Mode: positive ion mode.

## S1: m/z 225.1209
Very strong (above 50% of base peak):
225.121 [precursor], 209.092, 181.097, 70.065 [C4H8N+ (loss of C5H10NNaO3)]
Strong (20-50%):
121.084, 120.081 [C8H10N+ (loss of CH8NNaO3)], 116.071 [C5H10NO2+ (loss of C4H8NNaO)], 112.037 [C3H7NNaO2+ (loss of C6H11NO)], 84.044 [C4H6NO+ (loss of C5H12NNaO2)]
Medium (5-20%):
154.084 [C6H13NNaO2+ (loss of C3H5NO)], 129.102 [C6H13N2O+ (loss of C3H5NaO2)], 122.088, 86.096 [C5H12N+ (loss of C4H6NNaO3)], 84.081 [C5H10N+ (loss of C4H8NNaO3)]
Weak (below 5%):
209.129, 197.165, 181.133, 169.097, 152.143, 141.103 [C7H13N2O+ (loss of C2H5NaO2)], 113.107, 113.035, 112.076, 110.071, 85.084, 85.040, 72.081, 60.045
What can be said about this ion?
Ion C9H18N2NaO3+, likely [M+Na]+ of C9H18N2O3; structure open. This scan alone may not settle the call. (p = 0.71). RT = 35 s

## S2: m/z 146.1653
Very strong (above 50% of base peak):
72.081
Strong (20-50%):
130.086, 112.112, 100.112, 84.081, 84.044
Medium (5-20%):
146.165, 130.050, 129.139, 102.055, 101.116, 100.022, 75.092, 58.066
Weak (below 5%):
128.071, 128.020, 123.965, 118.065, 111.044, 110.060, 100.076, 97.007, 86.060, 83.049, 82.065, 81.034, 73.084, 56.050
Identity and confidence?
Tentatively spermidine, NCCCCNCCCN (C7H19N3, [M+H]+). Much of the strong signal is not assigned to this ion. RT = 36 s

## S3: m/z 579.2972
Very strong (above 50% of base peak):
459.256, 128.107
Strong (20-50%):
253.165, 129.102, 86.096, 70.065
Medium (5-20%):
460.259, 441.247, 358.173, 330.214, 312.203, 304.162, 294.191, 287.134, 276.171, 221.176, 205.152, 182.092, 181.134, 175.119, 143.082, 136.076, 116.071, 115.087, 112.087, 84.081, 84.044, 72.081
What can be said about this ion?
Fragments with one fitting formula: 143.082 C6H11N2O2+, 136.076 C8H10NO+, 129.102 C6H13N2O+, 128.107 C7H14NO+, 116.071 C5H10NO2+, 115.087 C5H11N2O+, 112.087 C5H10N3+, 86.096 C5H12N+, 84.081 C5H10N+, 84.044 C4H6NO+, 72.081 C4H10N+, 70.065 C4H8N+. No formula scored well. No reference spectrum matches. RT = 39 s

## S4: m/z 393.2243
Very strong (above 50% of base peak):
70.065 [C4H8N+]
Strong (20-50%):
393.225 [precursor], 246.156 [C9H20N5O3+ (loss of C9H9NO)], 219.134 [C9H19N2O4+ (loss of C9H10N4)], 201.124 [C9H17N2O3+ (loss of C9H12N4O)], 129.102 [C6H13N2O+], 120.081 [C8H10N+], 86.096 [C5H12N+], 84.081 [C5H10N+], 72.081 [C4H10N+], 60.045 [C2H6NO+]
Medium (5-20%):
212.103 [C9H14N3O3+ (loss of C9H15N3O)], 211.119 [C9H15N4O2+ (loss of C9H14N2O2)], 191.067, 182.081 [C9H12NO3+], 175.119 [C6H15N4O2+], 173.129 [C8H17N2O2+], 169.097 [C8H13N2O2+], 157.061 [C6H9N2O3+], 149.023 [C8H5O3+], 147.076 [C5H11N2O3+], 136.076 [C8H10NO+], 132.102 [C6H14NO2+], 129.066 [C5H9N2O2+], 115.087 [C5H11N2O+], 110.071 [C5H8N3+], 102.055 [C4H8NO2+], 84.044 [C4H6NO+]
Annotation?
[M+H]+ of C18H28N6O4; a weak lead is Ala-Arg-Phe, CC(N)C(=O)NC(CCCN=C(N)N)C(=O)NC(Cc1ccccc1)C(=O)O or something close to it. (p = 0.51). RT = 39 s.
Structure candidates for C18H28N6O4 [M+H]+, most likely first: 17% Ala-Arg-Phe, CC(N)C(=O)NC(CCCN=C(N)N)C(=O)NC(Cc1ccccc1)C(=O)O; 12% Phe-Ala-Arg, CC(NC(=O)C(N)Cc1ccccc1)C(=O)NC(CCCNC(=N)N)C(=O)O; 71% not listed

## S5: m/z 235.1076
Very strong (above 50% of base peak):
136.076 [C8H10NO+ (loss of C4H5NO2)], 107.049 [C7H7O+ (loss of C5H8N2O2)]
Strong (20-50%):
235.108 [precursor], 129.066 [C5H9N2O2+ (loss of C7H6O)], 120.081 [C8H10N+ (loss of C4H5NO3)], 86.097, 72.081 [C4H10N+ (loss of C8H5NO3)], 70.065 [C4H8N+ (loss of C8H7NO3)]
Medium (5-20%):
211.941, 207.113 [C11H15N2O2+ (loss of CO)], 193.930, 190.087 [C11H12NO2+ (loss of CH3NO)], 188.925, 162.091 [C10H12NO+ (loss of C2H3NO2)], 137.079, 129.102, 123.055 [C6H7N2O+ (loss of C6H8O2)], 113.964, 108.053, 87.100, 84.081 [C5H10N+ (loss of C7H5NO3)], 74.060 [C3H8NO+ (loss of C9H7NO2)]
Weak (below 5%):
156.077, 147.044 [C9H7O2+ (loss of C3H8N2O)], 146.027, 132.102, 112.087, 110.071
Which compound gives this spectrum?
[M+H]+ of C12H14N2O3; a weak lead is cyclo(L-Tyr-Ala), CC1NC(=O)C(Cc2ccc(O)cc2)NC1=O or something close to it. (p = 0.69). RT = 40 s.
Structure candidates for C12H14N2O3 [M+H]+, most likely first: 69% cyclo(L-Tyr-Ala), CC1NC(=O)C(Cc2ccc(O)cc2)NC1=O; 31% not listed

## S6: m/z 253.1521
Very strong (above 50% of base peak):
253.152 [precursor]
Strong (20-50%):
140.068 [C5H11NNaO2+ (loss of C6H11NO)], 136.076 [C8H10NO+ (loss of C3H12NNaO2)], 129.102 [C6H13N2O+ (loss of C5H9NaO2)], 120.081 [C8H10N+ (loss of C3H12NNaO3)], 86.096 [C5H12N+ (loss of C6H10NNaO3)], 84.081 [C5H10N+ (loss of C6H12NNaO3)], 72.081 [C4H10N+ (loss of C7H12NNaO3)], 70.065 [C4H8N+ (loss of C7H14NNaO3)]
Medium (5-20%):
195.113, 182.082, 154.084 [C6H13NNaO2+ (loss of C5H9NO)], 110.071, 88.039 [C3H6NO2+ (loss of C8H16NNaO)], 85.029 [C4H5O2+ (loss of C7H17N2NaO)]
Weak (below 5%):
213.886, 194.129, 166.087 [C9H12NO2+ (loss of C2H10NNaO)], 165.055, 127.039 [C6H7O3+ (loss of C5H15N2Na)], 121.084, 104.053, 87.100, 84.044 [C4H6NO+ (loss of C7H16NNaO2)], 74.060 [C3H8NO+ (loss of C8H14NNaO2)], 70.029 [C3H4NO+ (loss of C8H18NNaO2)], 69.070 [C5H9+ (loss of C6H13N2NaO3)], 60.045 [C2H6NO+ (loss of C9H16NNaO2)]
What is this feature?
Ion C11H22N2NaO3+, likely [M+Na]+ of C11H22N2O3; structure open. (p = 0.88). RT = 41 s

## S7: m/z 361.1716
Very strong (above 50% of base peak):
86.096 [C5H12N+]
Strong (20-50%):
230.077 [C8H12N3O5+ (loss of C6H13NO2)], 185.165 [C10H21N2O+ (loss of C4H4N2O6)], 129.102 [C6H13N2O+], 72.081 [C4H10N+]
Medium (5-20%):
326.135 [C14H20N3O6+ (loss of H2O + NH3)], 298.140 [C13H20N3O5+ (loss of CH5NO2)], 280.129 [C13H18N3O4+ (loss of CH7NO3)], 215.139 [C10H19N2O3+ (loss of C4H6N2O4)], 213.160 [C11H21N2O2+ (loss of C3H4N2O5)], 212.067 [C8H10N3O4+ (loss of C6H15NO3)], 186.169, 185.056 [C7H9N2O4+ (loss of C7H16N2O3)], 184.072 [C7H10N3O3+ (loss of C7H15NO4)], 183.113 [C9H15N2O2+ (loss of C5H10N2O5)], 175.119 [C6H15N4O2+ (loss of C8H10O5)], 157.061 [C6H9N2O3+], 148.061 [C5H10NO4+], 129.066 [C5H9N2O2+], 115.050 [C4H7N2O2+], 88.039 [C3H6NO2+], 87.100, 87.055 [C3H7N2O+], 84.081 [C5H10N+], 70.065 [C4H8N+], 70.029 [C3H4NO+]
Weak (below 5%):
187.108 [C8H15N2O3+ (loss of C6H10N2O4)], 132.102 [C6H14NO2+]
Best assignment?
[M+H]+ of C14H24N4O7; a weak lead is Leu-Asn-Asp, CC(C)CC(N)C(=O)NC(CC(N)=O)C(=O)NC(CC(=O)O)C(=O)O or something close to it. (p = 0.51). RT = 42 s

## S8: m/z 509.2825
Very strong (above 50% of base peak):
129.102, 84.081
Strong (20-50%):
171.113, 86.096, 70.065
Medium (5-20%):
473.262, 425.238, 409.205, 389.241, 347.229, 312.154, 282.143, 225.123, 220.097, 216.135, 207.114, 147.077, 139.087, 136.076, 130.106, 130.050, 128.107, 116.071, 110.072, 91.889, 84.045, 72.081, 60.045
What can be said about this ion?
Fragments with one fitting formula: 171.113 C8H15N2O2+, 147.077 C5H11N2O3+, 139.087 C7H11N2O+, 136.076 C8H10NO+, 130.050 C5H8NO3+, 129.102 C6H13N2O+, 128.107 C7H14NO+, 116.071 C5H10NO2+, 110.072 C5H8N3+, 86.096 C5H12N+, 84.081 C5H10N+, 84.045 C4H6NO+, 72.081 C4H10N+, 70.065 C4H8N+, 60.045 C2H6NO+. Tentative formulas, best first: C21H41N4O10+ (100% of fragment height). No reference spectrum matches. RT = 42 s

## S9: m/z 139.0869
Very strong (above 50% of base peak):
139.087 [precursor], 121.076 [C7H9N2+ (loss of H2O)]
Strong (20-50%):
111.968, 109.076 [C6H9N2+ (loss of CH2O)]
Medium (5-20%):
129.979, 122.080, 94.065 [C6H8N+ (loss of CH3NO)], 88.952, 70.942, 70.065 [C4H8N+ (loss of C3H3NO)]
Weak (below 5%):
116.972, 116.966, 113.964, 112.076, 111.092, 111.055, 110.080, 98.984, 98.096, 97.076, 96.068, 95.060, 91.890, 81.034, 74.097, 72.937, 72.081, 54.947
What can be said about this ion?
Ion C7H11N2O+, likely [M+H]+ of C7H10N2O; structure open. (p = 0.86). RT = 42 s.
Structure candidates for C7H10N2O [M+H]+, most likely first: 8% 3-(2-methyl-1H-imidazol-5-yl)prop-2-en-1-ol, Cc1ncc(C=CCO)[nH]1; 7% 3-(5-methyl-1H-imidazol-4-yl)prop-2-en-1-ol, Cc1[nH]cnc1C=CCO; 85% not listed

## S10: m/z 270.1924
Very strong (above 50% of base peak):
270.192 [precursor], 211.144 [C11H19N2O2+ (loss of CH5N3)]
Strong (20-50%):
183.150 [C10H19N2O+ (loss of C2H5N3O)]
Medium (5-20%):
253.166 [C12H21N4O2+ (loss of NH3)], 212.148, 98.060 [C5H8NO+ (loss of C7H16N4O)], 70.065 [C4H8N+]
Weak (below 5%):
254.170, 228.171, 225.171, 210.160, 184.153, 182.166, 166.123, 141.102, 138.128, 115.087, 86.097 [C5H12N+ (loss of C7H12N4O2)], 72.081, 60.056
Best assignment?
[M+H]+ of C12H23N5O2; a weak lead is cyclo(L-Leu-Arg), CC(C)CC1NC(=O)C(CCCNC(=N)N)NC1=O or something close to it. (p = 0.51). RT = 43 s.
Structure candidates for C12H23N5O2 [M+H]+, most likely first: 36% cyclo(L-Leu-Arg), CC(C)CC1NC(=O)C(CCCNC(=N)N)NC1=O; 8% CCC(C)C1NC(=O)C(CCCNC(=N)N)NC1=O (in silico); 56% not listed

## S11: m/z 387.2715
Very strong (above 50% of base peak):
387.271 [precursor], 70.065 [C4H8N+]
Strong (20-50%):
274.187 [C11H24N5O3+ (loss of C6H11NO)], 211.156 [C10H19N4O+ (loss of C7H16N2O3)], 112.087 [C5H10N3+], 86.097 [C5H12N+]
Medium (5-20%):
370.244 [C17H32N5O4+ (loss of NH3)], 257.161 [C11H21N4O3+ (loss of C6H14N2O)], 256.177 [C11H22N5O2+ (loss of C6H13NO2)], 228.182 [C10H22N5O+ (loss of C7H13NO3)], 197.129 [C10H17N2O2+ (loss of C7H18N4O2)], 196.145 [C10H18N3O+ (loss of C7H17N3O3)], 175.119 [C6H15N4O2+], 169.134 [C9H17N2O+], 157.108 [C6H13N4O+], 140.082 [C6H10N3O+], 132.102 [C6H14NO2+], 129.102 [C6H13N2O+], 118.086 [C5H12NO2+], 115.087 [C5H11N2O+], 84.081 [C5H10N+], 84.045 [C4H6NO+], 72.081 [C4H10N+], 71.049 [C4H7O+], 60.056
Weak (below 5%):
212.159, 143.118 [C7H15N2O+], 88.076 [C4H10NO+]
Identity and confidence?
Ion C17H35N6O4+, likely [M+H]+ of C17H34N6O4; structure open. (p = 0.99). RT = 44 s.
Structure candidates for C17H34N6O4 [M+H]+, most likely first: 17% Arg-Val-Ile, CCC(C)C(NC(=O)C(NC(=O)C(N)CCCN=C(N)N)C(C)C)C(=O)O; 9% Arg-Val-Leu, CC(C)CC(NC(=O)C(NC(=O)C(N)CCCN=C(N)N)C(C)C)C(=O)O; 74% not listed

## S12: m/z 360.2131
Very strong (above 50% of base peak):
185.165 [C10H21N2O+ (loss of C6H9NO5)], 86.096 [C5H12N+], 72.081 [C4H10N+]
Strong (20-50%):
213.160 [C11H21N2O2+ (loss of C5H9NO4)]
Medium (5-20%):
261.145 [C11H21N2O5+ (loss of C5H9NO)], 247.129 [C10H19N2O5+ (loss of C6H11NO)], 186.169, 175.119, 148.061 [C5H10NO4+], 130.050 [C5H8NO3+], 129.102 [C6H13N2O+], 87.100, 84.081 [C5H10N+], 70.065 [C4H8N+]
Weak (below 5%):
344.171, 298.140, 230.077, 214.164, 185.056, 143.118, 115.050, 112.087 [C5H10N3+], 102.055, 84.045 [C4H6NO+], 73.084, 70.029 [C3H4NO+], 60.056, 55.055
Best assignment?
[M+H]+ of C16H29N3O6; a weak lead is Leu-Val-Glu, CC(C)CC(N)C(=O)NC(C(=O)NC(CCC(=O)O)C(=O)O)C(C)C or something close to it. (p = 0.51). RT = 44 s.
Structure candidates for C16H29N3O6 [M+H]+, most likely first: 6% Val-Ile-Glu, CCC(C)C(NC(=O)C(N)C(C)C)C(=O)NC(CCC(=O)O)C(=O)O; 4% Leu-Val-Glu, CC(C)CC(N)C(=O)NC(C(=O)NC(CCC(=O)O)C(=O)O)C(C)C; 4% Ile-Val-Glu, CCC(C)C(N)C(=O)NC(C(=O)NC(CCC(=O)O)C(=O)O)C(C)C; 86% not listed

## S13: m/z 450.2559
Very strong (above 50% of base peak):
330.213 [C14H28N5O4+ (loss of C4H8O4)]
Strong (20-50%):
450.256 [precursor], 227.139 [C11H19N2O3+], 112.076 [C6H10NO+], 70.065 [C4H8N+]
Medium (5-20%):
331.217, 312.202, 295.176 [C13H27O7+ (loss of C5H9N5O)], 288.203 [C12H26N5O3+ (loss of C6H10O5)], 217.130 [C8H17N4O3+], 181.134 [C10H17N2O+], 140.082 [C6H10N3O+], 112.087 [C5H10N3+], 84.081 [C5H10N+], 60.056
Weak (below 5%):
414.234, 355.186, 271.164, 269.161, 249.171 [C12H25O5+], 228.142, 216.122, 175.119, 173.140 [C7H17N4O+], 153.139, 114.103, 114.092, 86.097
Which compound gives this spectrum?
Tentative composition C18H36N5O8+. (p = 0.52). RT = 44 s

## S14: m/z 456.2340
Very strong (above 50% of base peak):
275.139 [C15H19N2O3+ (loss of C6H15NO5)], 84.081 [C5H10N+]
Strong (20-50%):
294.181 [C15H24N3O3+ (loss of C6H10O5)], 229.155 [C11H21N2O3+], 229.134 [C14H17N2O+], 129.102 [C6H13N2O+], 82.065 [C5H8N+], 70.065 [C4H8N+]
Medium (5-20%):
420.214 [C21H30N3O6+ (loss of 2 H2O)], 403.187 [C21H27N2O6+ (loss of 2 H2O + NH3)], 372.191 [C20H26N3O4+ (loss of CH8O4)], 336.192 [C17H26N3O4+ (loss of C4H8O4)], 277.155 [C15H21N2O3+ (loss of C6H13NO5)], 276.142, 230.137, 210.113 [C11H16NO3+], 183.150 [C10H19N2O+], 171.113 [C8H15N2O2+], 147.113 [C6H15N2O2+], 128.071 [C6H10NO2+], 126.092 [C7H12NO+], 120.081 [C8H10N+], 116.071 [C5H10NO2+], 110.072 [C5H8N3+], 86.096 [C5H12N+], 85.029 [C4H5O2+], 81.034 [C5H5O+], 72.081 [C4H10N+]
Best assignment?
Tentative composition C21H34N3O8+. (p = 0.56). RT = 45 s

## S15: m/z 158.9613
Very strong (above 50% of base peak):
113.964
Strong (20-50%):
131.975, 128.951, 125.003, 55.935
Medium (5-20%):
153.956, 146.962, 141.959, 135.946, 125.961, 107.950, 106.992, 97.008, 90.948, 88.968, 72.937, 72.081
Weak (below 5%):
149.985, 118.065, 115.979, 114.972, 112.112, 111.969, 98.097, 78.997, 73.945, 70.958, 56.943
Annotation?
Likely inorganic or metal-containing ion. (p = 0.80). RT = 45 s

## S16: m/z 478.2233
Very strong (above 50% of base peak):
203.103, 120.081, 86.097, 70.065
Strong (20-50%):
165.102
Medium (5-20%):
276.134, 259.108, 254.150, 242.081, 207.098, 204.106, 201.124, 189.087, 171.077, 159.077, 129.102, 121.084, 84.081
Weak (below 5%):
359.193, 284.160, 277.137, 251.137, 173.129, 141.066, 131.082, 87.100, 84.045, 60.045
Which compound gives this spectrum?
Fragments with one fitting formula: 171.077 C7H11N2O3+, 165.102 C9H13N2O+, 159.077 C6H11N2O3+, 129.102 C6H13N2O+, 120.081 C8H10N+, 86.097 C5H12N+, 84.081 C5H10N+, 70.065 C4H8N+. No formula scored well. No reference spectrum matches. RT = 45 s

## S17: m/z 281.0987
Very strong (above 50% of base peak):
104.053 [C4H10NS+ (loss of C6H11NO3S)]
Strong (20-50%):
169.058, 56.050 [C3H6N+]
Medium (5-20%):
281.099 [precursor], 233.096 [C9H17N2O3S+ (loss of CH4S)], 174.969, 150.059 [C5H12NO2S+ (loss of C5H9NOS)], 136.076 [C8H10NO+ (loss of C2H11NO2S2)], 129.103 [C6H13N2O+ (loss of C4H8O2S2)], 120.081 [C8H10N+ (loss of C2H11NO3S2)], 86.096 [C5H12N+ (loss of C5H9NO3S2)], 84.081 [C5H10N+ (loss of C5H11NO3S2)], 74.060 [C3H8NO+], 72.081 [C4H10N+], 70.065 [C4H8N+], 61.011 [C2H5S+]
Weak (below 5%):
187.090, 182.081, 154.084, 137.079, 133.032, 121.084, 110.071, 106.049, 105.056, 85.029, 84.044, 55.055
Identity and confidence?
[M+H]+ of C10H20N2O3S2; probably H-met-met-oh, CSCCC(N)C(=O)NC(CCSC)C(=O)O or a near isomer. (p = 0.76). RT = 45 s.
Structure candidates for C10H20N2O3S2 [M+H]+, most likely first: 76% H-met-met-oh, CSCCC(N)C(=O)NC(CCSC)C(=O)O; 24% not listed

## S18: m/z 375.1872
Very strong (above 50% of base peak):
133.061 [C4H9N2O3+], 129.102 [C6H13N2O+], 86.096 [C5H12N+], 72.081 [C4H10N+]
Strong (20-50%):
244.093 [C9H14N3O5+ (loss of C6H13NO2)], 148.061 [C5H10NO4+], 88.039 [C3H6NO2+], 84.081 [C5H10N+], 84.045 [C4H6NO+], 70.065 [C4H8N+]
Medium (5-20%):
298.140 [C13H20N3O5+ (loss of C2H7NO2)], 227.066 [C9H11N2O5+ (loss of C6H16N2O2)], 226.082 [C9H12N3O4+ (loss of C6H15NO3)], 210.040, 209.056, 201.124 [C9H17N2O3+ (loss of C6H10N2O4)], 197.129 [C10H17N2O2+ (loss of C5H10N2O5)], 187.108 [C8H15N2O3+ (loss of C7H12N2O4)], 183.113 [C9H15N2O2+ (loss of C6H12N2O5)], 136.076 [C8H10NO+], 132.102 [C6H14NO2+], 130.050 [C5H8NO3+], 129.066 [C5H9N2O2+], 115.050 [C4H7N2O2+], 110.071 [C5H8N3+], 102.055 [C4H8NO2+], 74.060 [C3H8NO+], 70.029 [C3H4NO+]
Best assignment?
[M+H]+ of C15H26N4O7; a weak lead is Leu-Asp-Gln, CC(C)CC(N)C(=O)NC(CC(=O)O)C(=O)NC(CCC(N)=O)C(=O)O or something close to it. (p = 0.52). RT = 46 s

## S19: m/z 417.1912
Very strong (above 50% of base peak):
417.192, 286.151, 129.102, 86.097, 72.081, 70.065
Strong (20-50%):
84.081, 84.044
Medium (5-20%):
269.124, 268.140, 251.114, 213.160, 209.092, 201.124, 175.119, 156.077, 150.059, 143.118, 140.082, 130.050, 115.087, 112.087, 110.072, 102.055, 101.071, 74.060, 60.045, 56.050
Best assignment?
Fragments with one fitting formula: 156.077 C6H10N3O2+, 143.118 C7H15N2O+, 140.082 C6H10N3O+, 130.050 C5H8NO3+, 129.102 C6H13N2O+, 115.087 C5H11N2O+, 112.087 C5H10N3+, 110.072 C5H8N3+, 102.055 C4H8NO2+, 101.071 C4H9N2O+, 86.097 C5H12N+, 84.081 C5H10N+, 84.044 C4H6NO+, 74.060 C3H8NO+, 72.081 C4H10N+, 70.065 C4H8N+, 60.045 C2H6NO+, 56.050 C3H6N+. Tentative formulas, best first: C16H29N6O5S+ (100% of fragment height). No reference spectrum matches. RT = 47 s

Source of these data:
MS platform: Q Exactive
Run type: blank
Dataset: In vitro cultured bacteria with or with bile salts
